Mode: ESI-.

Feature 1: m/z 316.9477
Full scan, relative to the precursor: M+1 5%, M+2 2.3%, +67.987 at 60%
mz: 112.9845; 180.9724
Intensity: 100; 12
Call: Reads as salt cluster ion (C5HO6F6Na2-). Confidence 0.95. Observed at 546 s. Energy setting: 40.

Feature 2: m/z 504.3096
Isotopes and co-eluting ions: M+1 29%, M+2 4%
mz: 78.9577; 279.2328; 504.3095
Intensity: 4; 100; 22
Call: Likely formula C25H48NO7P ([M-H]-, ion C25H47NO7P-). Observed at 543 s. Energy setting: 40.

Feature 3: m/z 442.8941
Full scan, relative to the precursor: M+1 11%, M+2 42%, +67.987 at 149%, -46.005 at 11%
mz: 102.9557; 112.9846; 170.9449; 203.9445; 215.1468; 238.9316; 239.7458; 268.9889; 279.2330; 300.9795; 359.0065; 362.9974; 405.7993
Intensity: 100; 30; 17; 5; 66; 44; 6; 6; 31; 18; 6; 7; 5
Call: Likely inorganic or metal-containing ion. Confidence 0.65. Observed at 546 s. Energy setting: 40.

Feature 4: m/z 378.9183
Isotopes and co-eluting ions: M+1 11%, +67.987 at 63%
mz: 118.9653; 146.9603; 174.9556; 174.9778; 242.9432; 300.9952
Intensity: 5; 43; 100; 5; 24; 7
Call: Likely inorganic or metal-containing ion. Confidence 0.80. Observed at 540 s. Energy setting: 40.

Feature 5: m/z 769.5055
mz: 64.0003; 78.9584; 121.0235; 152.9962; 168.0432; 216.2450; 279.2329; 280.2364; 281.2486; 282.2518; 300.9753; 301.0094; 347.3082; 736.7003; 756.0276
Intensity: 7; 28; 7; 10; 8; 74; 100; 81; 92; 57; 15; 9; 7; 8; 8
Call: Composition C42H74O10P-; not identified further. A better scan would help confirm this. The spectrum may be mixed. Observed at 546 s. Energy setting: 40.

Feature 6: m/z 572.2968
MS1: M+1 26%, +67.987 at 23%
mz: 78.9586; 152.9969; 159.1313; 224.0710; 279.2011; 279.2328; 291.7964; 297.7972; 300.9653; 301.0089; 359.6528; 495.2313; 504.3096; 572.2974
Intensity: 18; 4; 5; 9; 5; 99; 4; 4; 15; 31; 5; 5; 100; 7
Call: Best ion formula, uncertain: C26H48NNaO9P-. Another ion of the same compound would help confirm this. Observed at 545 s. Energy setting: 40.

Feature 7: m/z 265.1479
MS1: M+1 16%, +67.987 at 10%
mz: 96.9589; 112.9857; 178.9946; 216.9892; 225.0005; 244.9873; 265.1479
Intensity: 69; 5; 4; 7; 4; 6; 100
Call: Candidate ion formulas, none certain: C12H25O4S-, score 0.11. Observed at 546 s. Energy setting: 40.

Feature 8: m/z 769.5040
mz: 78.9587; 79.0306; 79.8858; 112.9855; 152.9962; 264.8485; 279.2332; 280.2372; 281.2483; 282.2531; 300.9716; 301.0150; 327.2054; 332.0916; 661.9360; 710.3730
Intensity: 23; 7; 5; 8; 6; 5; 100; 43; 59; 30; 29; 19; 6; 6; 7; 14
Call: Composition C42H74O10P-; not identified further. A better scan would help confirm this. The spectrum may be mixed. Observed at 540 s. Energy setting: 40.

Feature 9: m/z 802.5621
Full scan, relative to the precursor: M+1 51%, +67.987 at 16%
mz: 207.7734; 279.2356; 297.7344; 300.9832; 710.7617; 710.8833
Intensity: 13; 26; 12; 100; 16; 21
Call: Best ion formula, uncertain: C43H81NO10P-. Some main peaks are unassigned, so the spectrum may be mixed. Observed at 547 s. Energy setting: 40.

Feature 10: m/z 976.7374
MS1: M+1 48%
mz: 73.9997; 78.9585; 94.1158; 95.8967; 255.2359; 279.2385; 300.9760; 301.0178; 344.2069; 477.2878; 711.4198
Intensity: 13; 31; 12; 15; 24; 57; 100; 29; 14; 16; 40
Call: Best ion formula, uncertain: C57H103NO9P-. A better scan would help confirm this. Observed at 545 s. Energy setting: 40.

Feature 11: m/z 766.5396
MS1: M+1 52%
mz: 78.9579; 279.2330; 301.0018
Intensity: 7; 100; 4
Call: Best ion formula, uncertain: C43H77NO8P-. Another ion of the same compound would help confirm this. Observed at 541 s. Energy setting: 40.

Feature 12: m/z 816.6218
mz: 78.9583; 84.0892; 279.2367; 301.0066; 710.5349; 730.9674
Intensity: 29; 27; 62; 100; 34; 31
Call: Best ion formula, uncertain: C45H86NO11-. Some main peaks are unassigned, so the spectrum may be mixed. The spectrum may be mixed. Observed at 543 s. Energy setting: 40.

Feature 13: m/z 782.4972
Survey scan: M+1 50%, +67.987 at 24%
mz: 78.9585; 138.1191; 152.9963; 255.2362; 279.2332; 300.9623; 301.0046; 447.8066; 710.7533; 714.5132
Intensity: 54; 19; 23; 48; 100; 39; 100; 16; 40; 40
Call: Best ion formula, uncertain: C42H73NO10P-. Observed at 547 s. Energy setting: 40.

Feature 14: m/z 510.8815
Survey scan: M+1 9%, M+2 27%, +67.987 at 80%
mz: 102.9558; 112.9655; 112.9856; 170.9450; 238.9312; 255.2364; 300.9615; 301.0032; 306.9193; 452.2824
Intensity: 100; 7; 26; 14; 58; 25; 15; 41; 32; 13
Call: Likely inorganic or metal-containing ion. Confidence 0.80. Observed at 547 s. Energy setting: 40.

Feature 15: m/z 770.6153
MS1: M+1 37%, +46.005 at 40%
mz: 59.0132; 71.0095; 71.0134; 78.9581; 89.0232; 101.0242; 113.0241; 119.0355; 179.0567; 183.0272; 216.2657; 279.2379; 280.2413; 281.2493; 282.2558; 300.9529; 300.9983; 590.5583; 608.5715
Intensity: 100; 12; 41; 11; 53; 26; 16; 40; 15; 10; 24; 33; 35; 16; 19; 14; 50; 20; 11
annotation: C2H3O2-; -; C3H3O2-; -; C3H5O3-; C4H5O3-; C5H5O3-; -; C9H9NO3-•; -; -; -; -; -; -; -; -; -; -
Call: Likely the lipid HexCer 38:1;O3 (C44H85NO9, [M-H]-). Confidence 0.85. Observed at 543 s. Energy setting: 40.

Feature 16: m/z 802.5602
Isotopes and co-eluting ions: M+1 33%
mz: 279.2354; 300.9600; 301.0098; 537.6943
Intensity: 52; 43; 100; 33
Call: A weak lead: PC 34:2, C42H80NO8P, [M+HCOO]-. Observed at 540 s. Energy setting: 40.

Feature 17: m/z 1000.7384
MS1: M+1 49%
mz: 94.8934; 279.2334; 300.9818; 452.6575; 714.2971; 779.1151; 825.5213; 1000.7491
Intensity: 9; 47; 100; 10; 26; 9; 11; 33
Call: Best ion formula, uncertain: C59H103NO9P-. Some main peaks are unassigned, so the spectrum may be mixed. Observed at 545 s. Energy setting: 40.

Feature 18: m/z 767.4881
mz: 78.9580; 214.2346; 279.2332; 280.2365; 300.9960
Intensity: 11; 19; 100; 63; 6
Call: Composition C42H72O10P-; not identified further. The spectrum may be mixed. Observed at 546 s. Energy setting: 40.

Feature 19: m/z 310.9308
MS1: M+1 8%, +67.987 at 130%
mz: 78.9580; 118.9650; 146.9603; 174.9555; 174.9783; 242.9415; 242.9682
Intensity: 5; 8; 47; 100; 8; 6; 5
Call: Likely inorganic or metal-containing ion. Confidence 0.80. Observed at 542 s. Energy setting: 40.

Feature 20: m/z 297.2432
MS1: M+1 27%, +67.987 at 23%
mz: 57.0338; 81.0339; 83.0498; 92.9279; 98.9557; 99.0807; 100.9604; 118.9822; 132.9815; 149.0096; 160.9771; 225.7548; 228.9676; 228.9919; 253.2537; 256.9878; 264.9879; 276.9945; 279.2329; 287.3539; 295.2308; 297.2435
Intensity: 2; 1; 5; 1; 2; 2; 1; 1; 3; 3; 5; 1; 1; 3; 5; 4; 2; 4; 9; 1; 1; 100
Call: Unknown. Observed at 546 s. Energy setting: 40.

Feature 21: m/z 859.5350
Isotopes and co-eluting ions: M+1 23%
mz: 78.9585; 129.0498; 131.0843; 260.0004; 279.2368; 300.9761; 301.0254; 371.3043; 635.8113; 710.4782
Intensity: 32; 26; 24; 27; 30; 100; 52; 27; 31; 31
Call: Best ion formula, uncertain: C45H80O13P-. Observed at 543 s. Energy setting: 40.

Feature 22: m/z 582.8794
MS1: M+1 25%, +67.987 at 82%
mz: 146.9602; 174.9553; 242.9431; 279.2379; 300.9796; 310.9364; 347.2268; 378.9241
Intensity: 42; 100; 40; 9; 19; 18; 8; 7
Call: Likely inorganic or metal-containing ion. Confidence 0.80. Observed at 542 s. Energy setting: 40.

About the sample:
Organism: Triticum aestivum
MS platform: Thermo Q Exactive HF-X Orbitrap
Study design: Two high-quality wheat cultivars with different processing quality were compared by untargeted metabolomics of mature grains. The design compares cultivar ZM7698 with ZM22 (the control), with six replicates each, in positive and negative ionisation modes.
This injection: strain: Zhoumai 22; method: negative polarity, C18; material: grain; extract: 80% methanol; chromatography: Reversed phase; Thermo Hypersil GOLD C18 (100 x 2.1mm, 1.9um)
Project: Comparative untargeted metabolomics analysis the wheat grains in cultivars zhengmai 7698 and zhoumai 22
